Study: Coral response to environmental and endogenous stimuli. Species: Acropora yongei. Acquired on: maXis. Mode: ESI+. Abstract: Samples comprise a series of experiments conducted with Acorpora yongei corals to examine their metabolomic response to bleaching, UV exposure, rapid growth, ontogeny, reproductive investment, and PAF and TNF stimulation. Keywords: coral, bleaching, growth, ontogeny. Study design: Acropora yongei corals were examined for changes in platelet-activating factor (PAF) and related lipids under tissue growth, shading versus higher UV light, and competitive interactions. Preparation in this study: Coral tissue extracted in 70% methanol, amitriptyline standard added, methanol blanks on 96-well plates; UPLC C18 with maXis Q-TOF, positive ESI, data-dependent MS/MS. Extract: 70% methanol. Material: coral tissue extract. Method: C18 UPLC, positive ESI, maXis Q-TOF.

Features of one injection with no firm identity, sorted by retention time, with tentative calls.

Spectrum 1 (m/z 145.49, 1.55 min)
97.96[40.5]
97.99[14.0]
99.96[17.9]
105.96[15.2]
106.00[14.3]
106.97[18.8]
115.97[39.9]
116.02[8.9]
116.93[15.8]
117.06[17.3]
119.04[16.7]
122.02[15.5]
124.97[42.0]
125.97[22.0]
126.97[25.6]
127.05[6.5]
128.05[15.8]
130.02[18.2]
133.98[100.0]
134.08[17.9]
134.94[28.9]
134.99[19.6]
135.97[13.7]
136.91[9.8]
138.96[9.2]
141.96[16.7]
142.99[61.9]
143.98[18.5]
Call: Likely inorganic or metal-containing ion. A better scan would help confirm this.

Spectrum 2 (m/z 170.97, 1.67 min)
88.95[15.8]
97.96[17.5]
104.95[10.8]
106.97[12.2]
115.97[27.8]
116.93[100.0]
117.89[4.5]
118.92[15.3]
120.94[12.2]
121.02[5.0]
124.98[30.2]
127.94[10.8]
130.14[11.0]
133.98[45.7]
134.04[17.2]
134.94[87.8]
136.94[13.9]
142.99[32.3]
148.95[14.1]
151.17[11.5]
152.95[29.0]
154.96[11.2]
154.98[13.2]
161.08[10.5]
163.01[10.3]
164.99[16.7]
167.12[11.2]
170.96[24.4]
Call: Likely inorganic or metal-containing ion. A better scan would help confirm this.

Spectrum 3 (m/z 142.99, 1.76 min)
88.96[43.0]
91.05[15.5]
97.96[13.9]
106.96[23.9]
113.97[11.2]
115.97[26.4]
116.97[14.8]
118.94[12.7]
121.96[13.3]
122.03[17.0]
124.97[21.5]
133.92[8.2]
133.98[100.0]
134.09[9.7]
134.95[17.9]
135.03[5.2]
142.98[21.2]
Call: Likely inorganic or metal-containing ion. A better scan would help confirm this.

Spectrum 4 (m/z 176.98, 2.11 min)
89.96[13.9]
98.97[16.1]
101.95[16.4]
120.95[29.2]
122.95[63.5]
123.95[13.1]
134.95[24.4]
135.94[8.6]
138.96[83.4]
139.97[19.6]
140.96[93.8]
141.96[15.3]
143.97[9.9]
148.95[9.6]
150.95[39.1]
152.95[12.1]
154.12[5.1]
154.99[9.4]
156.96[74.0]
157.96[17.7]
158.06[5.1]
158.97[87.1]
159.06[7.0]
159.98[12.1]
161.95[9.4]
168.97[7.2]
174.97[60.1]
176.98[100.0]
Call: Likely inorganic or metal-containing ion.

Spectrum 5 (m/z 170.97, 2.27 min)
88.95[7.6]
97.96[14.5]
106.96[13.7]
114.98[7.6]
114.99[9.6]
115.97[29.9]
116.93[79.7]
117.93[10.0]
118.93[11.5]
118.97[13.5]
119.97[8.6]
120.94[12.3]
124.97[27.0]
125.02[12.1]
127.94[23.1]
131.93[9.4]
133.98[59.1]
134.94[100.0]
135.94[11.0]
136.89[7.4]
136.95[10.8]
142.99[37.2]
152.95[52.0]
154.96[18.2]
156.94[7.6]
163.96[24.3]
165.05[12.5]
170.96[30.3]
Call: Likely inorganic or metal-containing ion.

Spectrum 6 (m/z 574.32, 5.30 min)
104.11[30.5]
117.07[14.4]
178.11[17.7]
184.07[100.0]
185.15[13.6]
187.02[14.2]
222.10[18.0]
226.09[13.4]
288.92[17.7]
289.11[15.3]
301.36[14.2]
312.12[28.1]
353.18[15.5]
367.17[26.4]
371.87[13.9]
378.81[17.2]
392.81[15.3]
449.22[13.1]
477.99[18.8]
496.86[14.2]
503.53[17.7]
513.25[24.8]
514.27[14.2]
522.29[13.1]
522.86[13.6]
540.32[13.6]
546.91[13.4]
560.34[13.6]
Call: Best ion formula, uncertain: C28H49NO9P+. A better scan would help confirm this.
Ranked candidates for C28H50NO10P [M+H-H2O]+: 2-(prostaglandin H2)-glycero-3-phosphocholine, CCCCCC(O)C=CC1C2CC(OO2)C1CC=CCCCC(=O)OC(CO)COP(=O)([O-])OCC[N+](C)(C)C: 13% | 2-(prostaglandin E2)-glycero-3-phosphocholine, CCCCCC(O)C=CC1C(O)CC(=O)C1CC=CCCCC(=O)OC(CO)COP(=O)([O-])OCC[N+](C)(C)C: 13% | other: 74%

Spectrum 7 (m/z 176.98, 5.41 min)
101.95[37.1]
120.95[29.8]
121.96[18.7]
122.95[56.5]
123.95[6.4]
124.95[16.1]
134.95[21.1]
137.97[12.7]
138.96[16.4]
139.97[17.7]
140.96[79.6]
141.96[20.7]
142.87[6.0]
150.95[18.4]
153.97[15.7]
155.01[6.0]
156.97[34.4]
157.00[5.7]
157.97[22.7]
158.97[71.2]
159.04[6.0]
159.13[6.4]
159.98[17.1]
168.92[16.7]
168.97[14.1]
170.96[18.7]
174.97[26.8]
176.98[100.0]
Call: Likely inorganic or metal-containing ion.

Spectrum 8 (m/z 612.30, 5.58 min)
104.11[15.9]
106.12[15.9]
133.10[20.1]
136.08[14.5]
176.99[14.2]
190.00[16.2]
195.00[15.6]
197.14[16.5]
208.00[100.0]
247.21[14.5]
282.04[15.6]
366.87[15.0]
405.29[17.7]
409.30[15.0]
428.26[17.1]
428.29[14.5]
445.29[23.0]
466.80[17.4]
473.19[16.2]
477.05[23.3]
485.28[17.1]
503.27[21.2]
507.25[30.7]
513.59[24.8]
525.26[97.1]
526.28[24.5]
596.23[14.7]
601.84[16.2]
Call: Best ion formula, uncertain: C28H48NNaO10P+. Another ion of the same compound would help confirm this.

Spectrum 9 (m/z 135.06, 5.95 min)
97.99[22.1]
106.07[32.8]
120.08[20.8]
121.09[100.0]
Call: Best ion formula, uncertain: C7H7N2O+.

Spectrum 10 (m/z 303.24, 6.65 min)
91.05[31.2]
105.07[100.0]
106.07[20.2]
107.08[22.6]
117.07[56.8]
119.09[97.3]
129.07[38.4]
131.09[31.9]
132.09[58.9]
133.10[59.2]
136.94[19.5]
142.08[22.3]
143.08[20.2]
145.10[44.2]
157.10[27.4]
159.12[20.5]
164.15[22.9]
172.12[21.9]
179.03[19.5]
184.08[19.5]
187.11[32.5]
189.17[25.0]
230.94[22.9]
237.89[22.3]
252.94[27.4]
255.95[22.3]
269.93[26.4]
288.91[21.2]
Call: Best ion formula, uncertain: C20H31O2+.

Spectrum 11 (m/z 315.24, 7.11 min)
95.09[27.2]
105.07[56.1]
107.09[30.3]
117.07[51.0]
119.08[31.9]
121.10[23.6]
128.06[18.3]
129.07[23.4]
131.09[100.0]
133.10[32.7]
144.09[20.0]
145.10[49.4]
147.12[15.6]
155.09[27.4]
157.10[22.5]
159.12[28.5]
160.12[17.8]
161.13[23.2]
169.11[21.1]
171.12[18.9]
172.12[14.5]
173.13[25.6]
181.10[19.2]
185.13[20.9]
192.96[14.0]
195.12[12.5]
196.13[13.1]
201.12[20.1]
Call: Best ion formula, uncertain: C21H31O2+. A better scan would help confirm this.

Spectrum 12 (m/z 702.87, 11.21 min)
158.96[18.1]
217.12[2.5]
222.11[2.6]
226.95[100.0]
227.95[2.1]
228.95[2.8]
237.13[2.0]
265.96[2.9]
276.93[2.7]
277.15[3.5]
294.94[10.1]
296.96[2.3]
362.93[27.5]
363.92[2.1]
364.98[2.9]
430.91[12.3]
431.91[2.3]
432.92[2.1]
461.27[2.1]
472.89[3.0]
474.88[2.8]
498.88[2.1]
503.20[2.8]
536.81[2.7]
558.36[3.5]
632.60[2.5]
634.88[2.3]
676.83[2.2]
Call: Likely salt cluster ion: C10O10F15Na6+.

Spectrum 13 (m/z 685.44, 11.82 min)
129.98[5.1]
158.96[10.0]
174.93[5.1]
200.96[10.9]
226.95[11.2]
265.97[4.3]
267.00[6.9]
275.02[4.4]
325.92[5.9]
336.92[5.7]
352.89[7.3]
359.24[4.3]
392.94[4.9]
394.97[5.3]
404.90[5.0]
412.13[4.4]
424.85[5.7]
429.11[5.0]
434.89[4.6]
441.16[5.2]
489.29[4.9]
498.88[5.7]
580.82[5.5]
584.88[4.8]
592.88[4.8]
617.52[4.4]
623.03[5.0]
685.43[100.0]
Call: Best ion formula, uncertain: C42H63NaO4P+. Another ion of the same compound would help confirm this.

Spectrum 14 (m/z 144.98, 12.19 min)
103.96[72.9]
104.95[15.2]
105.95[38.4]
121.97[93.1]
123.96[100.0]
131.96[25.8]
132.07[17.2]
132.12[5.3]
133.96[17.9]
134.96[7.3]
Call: Likely inorganic or metal-containing ion.

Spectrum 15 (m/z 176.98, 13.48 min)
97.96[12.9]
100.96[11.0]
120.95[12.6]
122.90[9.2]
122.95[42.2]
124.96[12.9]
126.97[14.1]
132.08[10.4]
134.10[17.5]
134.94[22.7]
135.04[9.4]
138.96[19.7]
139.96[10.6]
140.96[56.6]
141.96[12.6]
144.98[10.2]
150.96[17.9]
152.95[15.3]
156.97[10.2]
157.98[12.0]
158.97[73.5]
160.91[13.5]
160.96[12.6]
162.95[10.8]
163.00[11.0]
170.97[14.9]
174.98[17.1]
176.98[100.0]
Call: Likely inorganic or metal-containing ion. A better scan would help confirm this.
